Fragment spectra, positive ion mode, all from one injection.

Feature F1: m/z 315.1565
149.0591:100[C9H9O2+] 105.0335:72[C7H5O+] 151.0719:11[C7H12NaO2+] 157.0829:9[C6H14NaO3+] 295.0503:7 110.0570:6 217.0843:6 238.0723:6 247.0117:6 275.0426:6 279.1467:6 90.0843:5 177.0911:5[C11H13O2+] 223.1076:5[C14H16NaO+ (loss of C3H8O3)]
What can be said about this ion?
Tentative composition C17H24NaO4+. (p = 0.54). Eluted at 1.4 min.
Candidates for C17H24O4 [M+Na]+, with the chance of each: 2-octanoyloxyethyl benzoate, CCCCCCCC(=O)OCCOC(=O)c1ccccc1 0.19 | 2-(2-ethylhexanoyloxy)ethyl benzoate, CCCCC(CC)C(=O)OCCOC(=O)c1ccccc1 0.05 | not listed 0.76

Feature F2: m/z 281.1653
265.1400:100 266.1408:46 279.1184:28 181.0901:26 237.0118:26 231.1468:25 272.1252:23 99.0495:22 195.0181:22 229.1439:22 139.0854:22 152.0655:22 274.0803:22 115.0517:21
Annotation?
Tentative composition C18H21N2O+. Eluted at 2.5 min.

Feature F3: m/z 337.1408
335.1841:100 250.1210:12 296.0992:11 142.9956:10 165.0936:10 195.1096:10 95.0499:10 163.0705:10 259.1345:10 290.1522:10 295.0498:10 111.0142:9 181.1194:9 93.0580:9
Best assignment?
Tentative composition C19H22NaO4+. Another ion of the same compound would help confirm this. Eluted at 3.3 min.

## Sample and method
Species: Homo sapiens
Acquired on: maXis
Material: skin swab
Study: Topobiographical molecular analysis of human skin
